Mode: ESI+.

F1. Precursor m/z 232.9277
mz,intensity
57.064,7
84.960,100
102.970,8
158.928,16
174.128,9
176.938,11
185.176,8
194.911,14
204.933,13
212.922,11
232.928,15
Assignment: Likely inorganic or metal-containing ion. RT 7.9 min.

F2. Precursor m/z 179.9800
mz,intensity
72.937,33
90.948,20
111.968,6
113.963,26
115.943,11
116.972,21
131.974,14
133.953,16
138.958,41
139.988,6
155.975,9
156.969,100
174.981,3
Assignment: Likely inorganic or metal-containing ion. RT 9.3 min.

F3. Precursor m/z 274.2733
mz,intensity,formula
57.070,2,C4H9+
72.084,2,
84.960,3,
88.076,10,C4H10NO+
106.086,3,C4H12NO2+
122.962,3,
130.061,3,
152.806,2,
194.912,3,
274.273,100,precursor
Assignment: Tentatively Lauryldiethanolamine, CCCCCCCCCCCCN(CCO)CCO or a related isomer (C16H35NO2, [M+H]+). RT 10.3 min.
Possible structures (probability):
- 0.61 Lauryldiethanolamine, CCCCCCCCCCCCN(CCO)CCO as [M+H]+
- 0.16 Palmitic acid, CCCCCCCCCCCCCCCC(=O)O as [M+NH4]+
- 0.23 not listed

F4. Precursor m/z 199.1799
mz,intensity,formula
74.097,100,C4H12N+
91.054,11,C7H7+
100.076,31,C5H10NO+
199.181,27,precursor
Assignment: [M+H]+ of C11H22N2O; best candidate, uncertain: 3-cyclohexyl-1,1-diethylurea, CCN(CC)C(=O)NC1CCCCC1. RT 11.0 min.
Possible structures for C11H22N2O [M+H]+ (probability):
- 0.56 3-cyclohexyl-1,1-diethylurea, CCN(CC)C(=O)NC1CCCCC1
- 0.06 3-(3-cyclopropylpropyl)-1,1-diethylurea, CCN(CC)C(=O)NCCCC1CC1
- 0.38 not listed

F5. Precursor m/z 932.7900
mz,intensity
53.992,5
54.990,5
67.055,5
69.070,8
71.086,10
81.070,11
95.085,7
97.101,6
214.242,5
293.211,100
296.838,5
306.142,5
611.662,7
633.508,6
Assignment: Formula: undetermined. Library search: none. RT 13.7 min.

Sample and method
Mass spectrometer: Q Exactive
Run type: blank
Project: ABX 3D Mouse Plates 22-28
